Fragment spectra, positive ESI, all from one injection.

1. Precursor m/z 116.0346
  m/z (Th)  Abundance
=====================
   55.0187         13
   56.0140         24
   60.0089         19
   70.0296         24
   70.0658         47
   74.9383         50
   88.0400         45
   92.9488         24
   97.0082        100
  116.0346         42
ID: Losses from the precursor: CO to 88.0400, CH2O2 to 70.0296, C2H4O2 to 56.0140. By mass alone: 88.0400 C3H6NO2+. No confident formula. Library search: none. Observed at 1162 s. CE 55.

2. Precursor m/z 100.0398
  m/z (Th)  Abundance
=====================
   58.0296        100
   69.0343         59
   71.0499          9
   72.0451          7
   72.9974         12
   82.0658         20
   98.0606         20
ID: Ion formula probably C4H6NO2+. The spectrum may be mixed. Observed at 1163 s. CE 55.

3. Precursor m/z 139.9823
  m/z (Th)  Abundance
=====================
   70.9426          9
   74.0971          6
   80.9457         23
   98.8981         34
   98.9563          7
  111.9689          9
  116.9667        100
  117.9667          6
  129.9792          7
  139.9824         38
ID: Likely inorganic or metal-containing ion. Observed at 1163 s. CE 55.

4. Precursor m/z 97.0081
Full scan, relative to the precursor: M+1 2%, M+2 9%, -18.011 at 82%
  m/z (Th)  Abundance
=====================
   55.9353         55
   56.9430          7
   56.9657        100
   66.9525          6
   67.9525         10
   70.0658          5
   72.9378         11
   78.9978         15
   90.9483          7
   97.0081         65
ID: Likely inorganic or metal-containing ion. Observed at 1163 s. CE 55.

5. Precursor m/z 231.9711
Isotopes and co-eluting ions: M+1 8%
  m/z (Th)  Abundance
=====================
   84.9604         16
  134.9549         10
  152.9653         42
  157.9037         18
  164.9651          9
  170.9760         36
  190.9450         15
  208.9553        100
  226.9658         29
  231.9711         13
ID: Likely inorganic or metal-containing ion. Observed at 1163 s. CE 55.

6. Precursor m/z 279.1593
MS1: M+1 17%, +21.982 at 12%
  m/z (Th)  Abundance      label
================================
   65.9508          5
   66.0192          4
   84.9604          8
   99.8517          3
  121.0288          7  C7H5O2+
  149.0236        100  C8H5O3+
  150.0274          4
  160.1488          3
  207.7860          6
  207.7960          4
ID: Likely formula C16H22O4 ([M+H]+, ion C16H23O4+). Class: Benzene and substituted derivatives. Observed at 1164 s. CE 55.
Ranked candidates for C16H22O4 [M+H]+: Dibutyl phthalate, CCCCOC(=O)c1ccccc1C(=O)OCCCC, p=0.39; Diisobutyl phthalate, CC(C)COC(=O)c1ccccc1C(=O)OCC(C)C, p=0.09; Octyl hydrogen phthalate, CCCCCCCCOC(=O)c1ccccc1C(=O)O, p=0.03; other, p=0.49

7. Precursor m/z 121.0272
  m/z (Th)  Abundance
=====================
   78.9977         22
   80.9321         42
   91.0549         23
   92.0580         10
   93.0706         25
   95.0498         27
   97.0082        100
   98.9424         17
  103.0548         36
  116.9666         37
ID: No confident formula. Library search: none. The spectrum may be mixed. Observed at 1165 s. CE 55.

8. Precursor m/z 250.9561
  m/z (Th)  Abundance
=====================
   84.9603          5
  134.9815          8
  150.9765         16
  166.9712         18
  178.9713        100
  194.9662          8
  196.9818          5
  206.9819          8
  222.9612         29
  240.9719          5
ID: Likely inorganic or metal-containing ion. Observed at 1165 s. CE 55.

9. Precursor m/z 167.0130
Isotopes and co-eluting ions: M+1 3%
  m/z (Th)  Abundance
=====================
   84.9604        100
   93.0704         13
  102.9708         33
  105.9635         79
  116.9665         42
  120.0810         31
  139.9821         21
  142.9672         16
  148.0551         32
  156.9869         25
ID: Likely inorganic or metal-containing ion. Observed at 1165 s. CE 55.

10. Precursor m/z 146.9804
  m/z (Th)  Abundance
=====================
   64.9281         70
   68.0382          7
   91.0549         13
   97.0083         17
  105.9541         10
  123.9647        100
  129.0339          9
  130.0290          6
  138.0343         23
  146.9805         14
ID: Likely inorganic or metal-containing ion. Observed at 1166 s. CE 55.

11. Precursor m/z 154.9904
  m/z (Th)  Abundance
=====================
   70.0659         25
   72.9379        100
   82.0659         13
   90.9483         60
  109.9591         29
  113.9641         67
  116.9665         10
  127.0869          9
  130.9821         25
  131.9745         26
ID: Likely inorganic or metal-containing ion. The spectrum may be mixed. Observed at 1166 s. CE 55.

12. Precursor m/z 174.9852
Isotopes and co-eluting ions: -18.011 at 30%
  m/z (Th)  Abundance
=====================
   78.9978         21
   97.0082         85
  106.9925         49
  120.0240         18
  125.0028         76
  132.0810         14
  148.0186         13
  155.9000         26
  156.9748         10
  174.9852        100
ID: Losses from the precursor: H2O to 156.9748. No confident formula. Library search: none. Observed at 1166 s. CE 55.

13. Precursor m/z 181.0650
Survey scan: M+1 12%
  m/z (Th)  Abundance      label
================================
  152.0622         44  C12H8+•
  153.0701         96 C12H9+ loss of CO
  153.9081          4
  154.0734          4
  156.9743          4
  169.0650          4
  174.9851         49
  175.9847          4
  179.0812         10
  181.0649        100 C13H9O+ (precursor)
ID: Likely formula C13H8O ([M+H]+, ion C13H9O+). Observed at 1166 s. CE 55.
Ranked candidates for C13H8O [M+H]+: Fluorenone, O=C1c2ccccc2-c2ccccc21, p=0.40; Phenalen-1-one, O=C1C=Cc2cccc3cccc1c23, p=0.06; other, p=0.54

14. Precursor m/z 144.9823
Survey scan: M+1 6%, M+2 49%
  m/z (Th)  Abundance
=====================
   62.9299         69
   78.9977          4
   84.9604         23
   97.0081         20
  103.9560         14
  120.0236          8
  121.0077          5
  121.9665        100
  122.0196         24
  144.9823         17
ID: Likely inorganic or metal-containing ion. Observed at 1167 s. CE 55.

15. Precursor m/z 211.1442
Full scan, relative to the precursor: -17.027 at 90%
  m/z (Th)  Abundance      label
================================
   70.0659        100   C4H8N+
   84.9604         40
   86.0971         33  C5H12N+
   98.0607         30  C5H8NO+
  114.0917         14 C6H12NO+ loss of C5H7NO
  138.1281         13 C9H16N+ loss of C2H3NO2
  154.0736         13 C7H10N2O2+•
  165.0703         26
  190.9350         15
  211.1444         16 C11H19N2O2+ (precursor)
ID: [M+H]+ of C11H18N2O2; a weak lead is Cyclo(proline-leucine), CC(C)CC1NC(=O)C2CCCN2C1=O or something close to it. Observed at 1168 s. CE 55.
Ranked candidates for C11H18N2O2 [M+H]+: Cyclo(proline-leucine), CC(C)CC1NC(=O)C2CCCN2C1=O, p=0.39; other, p=0.61

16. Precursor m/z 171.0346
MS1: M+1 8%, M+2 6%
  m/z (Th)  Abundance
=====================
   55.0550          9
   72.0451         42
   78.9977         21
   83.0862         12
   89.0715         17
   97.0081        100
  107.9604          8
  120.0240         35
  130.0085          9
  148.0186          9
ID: No confident formula. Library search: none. Observed at 1168 s. CE 55.

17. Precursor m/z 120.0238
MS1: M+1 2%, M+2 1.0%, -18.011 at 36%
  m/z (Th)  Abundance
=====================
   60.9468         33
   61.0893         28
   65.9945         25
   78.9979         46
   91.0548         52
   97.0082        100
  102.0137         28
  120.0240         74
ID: Losses from the precursor: H2O to 102.0137. No confident formula. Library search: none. Observed at 1168 s. CE 55.

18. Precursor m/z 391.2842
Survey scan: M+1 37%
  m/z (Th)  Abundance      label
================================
   59.9453          8
   60.9499          9
   65.9419          9
   66.0010         10
  122.9520          8
  149.0236        100  C8H5O3+
  202.8155          8
  304.8766         13
  320.9042          8
  333.9767          8
ID: Likely formula C24H38O4 ([M+H]+, ion C24H39O4+). Class: Benzene and substituted derivatives. Observed at 1169 s. CE 55.
Ranked candidates for C24H38O4 [M+H]+: Dioctyl Phthalate, CCCCCCCCOC(=O)c1ccccc1C(=O)OCCCCCCCC, p=0.05; Diisooctyl phthalate, CC(C)CCCCCOC(=O)c1ccccc1C(=O)OCCCCCC(C)C, p=0.04; Di-n-2-propylpentylphthalate, CCCC(CCC)COC(=O)c1ccccc1C(=O)OCC(CCC)CCC, p=0.03; other, p=0.88

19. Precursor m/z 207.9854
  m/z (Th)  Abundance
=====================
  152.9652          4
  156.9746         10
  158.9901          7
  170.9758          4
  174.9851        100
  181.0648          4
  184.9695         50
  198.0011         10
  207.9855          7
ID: Likely inorganic or metal-containing ion. Observed at 1169 s. CE 55.

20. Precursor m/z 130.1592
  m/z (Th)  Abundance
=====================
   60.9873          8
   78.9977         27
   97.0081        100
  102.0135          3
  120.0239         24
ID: Ion formula probably C8H20N+. Much of the strong signal is not assigned to this ion. The spectrum may be mixed. Observed at 1169 s. CE 55.

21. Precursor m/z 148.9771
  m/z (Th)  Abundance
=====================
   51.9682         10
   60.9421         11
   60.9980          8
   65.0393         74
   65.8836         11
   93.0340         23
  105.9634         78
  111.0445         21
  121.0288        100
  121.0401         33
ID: No confident formula. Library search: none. The spectrum may be mixed. Observed at 1169 s. CE 55.

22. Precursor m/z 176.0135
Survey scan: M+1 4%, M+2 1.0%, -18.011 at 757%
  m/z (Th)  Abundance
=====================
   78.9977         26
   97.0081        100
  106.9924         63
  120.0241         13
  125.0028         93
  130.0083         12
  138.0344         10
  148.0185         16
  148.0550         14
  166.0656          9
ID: Losses from the precursor: CO to 148.0185, CH2O2 to 130.0083. No confident formula. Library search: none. Observed at 1169 s. CE 55.

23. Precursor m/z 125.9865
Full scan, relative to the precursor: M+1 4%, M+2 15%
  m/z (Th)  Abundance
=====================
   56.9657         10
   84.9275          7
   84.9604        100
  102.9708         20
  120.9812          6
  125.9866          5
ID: Likely calcium adduct ion: CaC3H4NO2+. Observed at 1170 s. CE 55.

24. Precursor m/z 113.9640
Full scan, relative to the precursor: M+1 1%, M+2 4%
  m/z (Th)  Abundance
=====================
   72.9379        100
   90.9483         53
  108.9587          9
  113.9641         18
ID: Likely iron adduct ion: FeC2H4NO+. Observed at 1170 s. CE 55.

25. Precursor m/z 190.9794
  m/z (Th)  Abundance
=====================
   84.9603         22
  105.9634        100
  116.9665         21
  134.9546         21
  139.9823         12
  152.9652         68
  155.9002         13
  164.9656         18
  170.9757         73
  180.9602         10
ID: Likely inorganic or metal-containing ion. Observed at 1171 s. CE 55.

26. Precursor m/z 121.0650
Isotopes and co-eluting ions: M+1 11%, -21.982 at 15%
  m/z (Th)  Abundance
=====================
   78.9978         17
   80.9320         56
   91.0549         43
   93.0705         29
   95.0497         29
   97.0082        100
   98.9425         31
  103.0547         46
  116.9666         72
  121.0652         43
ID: Ion formula C8H9O+; adduct and structure open. Much of the strong signal is not assigned to this ion. Observed at 1172 s. CE 55.

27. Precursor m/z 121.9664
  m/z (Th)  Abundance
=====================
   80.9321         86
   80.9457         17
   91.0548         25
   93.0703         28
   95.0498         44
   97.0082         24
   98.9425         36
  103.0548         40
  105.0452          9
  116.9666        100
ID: No confident formula. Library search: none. The spectrum may be mixed. Observed at 1172 s. CE 55.

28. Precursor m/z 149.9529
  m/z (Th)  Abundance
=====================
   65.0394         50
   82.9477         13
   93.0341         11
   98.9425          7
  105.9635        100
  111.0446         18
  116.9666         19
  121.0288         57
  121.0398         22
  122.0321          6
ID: Losses from the precursor: CO2 to 105.9635. No confident formula. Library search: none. Observed at 1172 s. CE 55.

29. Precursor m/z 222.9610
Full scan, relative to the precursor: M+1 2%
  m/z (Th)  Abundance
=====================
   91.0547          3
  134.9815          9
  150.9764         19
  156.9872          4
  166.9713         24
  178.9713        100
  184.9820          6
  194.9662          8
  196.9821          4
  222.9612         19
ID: Likely inorganic or metal-containing ion. Observed at 1172 s. CE 55.

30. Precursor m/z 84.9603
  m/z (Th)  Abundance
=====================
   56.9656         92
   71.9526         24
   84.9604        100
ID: Likely inorganic or metal-containing ion. Observed at 1173 s. CE 55.

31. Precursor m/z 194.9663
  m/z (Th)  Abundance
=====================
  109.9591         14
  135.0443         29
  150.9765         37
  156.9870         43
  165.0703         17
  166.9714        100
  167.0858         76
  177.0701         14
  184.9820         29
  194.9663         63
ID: Losses from the precursor: CO to 166.9714, CO2 to 150.9765. No confident formula. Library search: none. The spectrum may be mixed. Observed at 1173 s. CE 55.

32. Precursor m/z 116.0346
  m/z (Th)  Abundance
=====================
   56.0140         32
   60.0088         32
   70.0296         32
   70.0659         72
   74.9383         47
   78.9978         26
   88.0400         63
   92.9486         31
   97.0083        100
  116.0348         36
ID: Losses from the precursor: CO to 88.0400, CH2O2 to 70.0296, C2H4O2 to 56.0140. By mass alone: 88.0400 C3H6NO2+. No confident formula. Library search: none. Observed at 1173 s. CE 55.

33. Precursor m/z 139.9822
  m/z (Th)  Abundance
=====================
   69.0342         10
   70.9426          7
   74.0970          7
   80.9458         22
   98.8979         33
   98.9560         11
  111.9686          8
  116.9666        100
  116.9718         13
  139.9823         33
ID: Likely inorganic or metal-containing ion. Observed at 1173 s. CE 55.

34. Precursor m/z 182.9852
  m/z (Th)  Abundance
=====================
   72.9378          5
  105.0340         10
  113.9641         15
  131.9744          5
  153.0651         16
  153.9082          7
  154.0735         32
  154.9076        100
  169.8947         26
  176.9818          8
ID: Likely inorganic or metal-containing ion. The spectrum may be mixed. Observed at 1174 s. CE 55.

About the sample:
Organism or sample type: Bacteroides thetaiotaomicron
Acquired on: Thermo Q-Exactive HF
Method: Fmoc-derivatization-LC-HRMS
Strain: ATCC 29148
Time: 24 h
Treatment: 13C-labelled inulin tracer
Material: microbial cells
Study: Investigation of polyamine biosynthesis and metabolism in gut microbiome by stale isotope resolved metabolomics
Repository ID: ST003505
